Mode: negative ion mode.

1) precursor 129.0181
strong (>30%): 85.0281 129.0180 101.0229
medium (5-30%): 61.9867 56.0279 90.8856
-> Likely inorganic or metal-containing ion. A better scan would help confirm this. The spectrum may be mixed. Retention time: 2047 s. Collision energy 21.5.

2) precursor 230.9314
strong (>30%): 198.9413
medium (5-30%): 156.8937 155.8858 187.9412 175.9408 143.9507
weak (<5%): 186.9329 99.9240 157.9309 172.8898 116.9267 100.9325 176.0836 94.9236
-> Likely inorganic or metal-containing ion. Retention time: 2048 s. Collision energy 21.5.

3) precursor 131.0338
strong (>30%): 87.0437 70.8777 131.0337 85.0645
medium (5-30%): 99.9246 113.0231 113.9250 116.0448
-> Neutral losses: CO2 to 87.0437. The spectrum may be mixed. Retention time: 2048 s. Collision energy 21.5.

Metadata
Organism: Solanum lycopersicum
Instrument: Thermo Q Exactive Plus Orbitrap
Study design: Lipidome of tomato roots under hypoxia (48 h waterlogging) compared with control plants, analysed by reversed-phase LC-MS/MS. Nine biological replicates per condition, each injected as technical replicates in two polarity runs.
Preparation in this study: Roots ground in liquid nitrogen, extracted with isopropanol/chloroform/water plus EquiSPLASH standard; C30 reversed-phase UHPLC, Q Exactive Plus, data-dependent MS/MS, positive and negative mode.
Sample: method: C30 reversed phase, negative mode; strain: Moneymaker; extract: isopropanol/chloroform/methanol lipid extraction; treatment: control (no waterlogging); material: roots
Title: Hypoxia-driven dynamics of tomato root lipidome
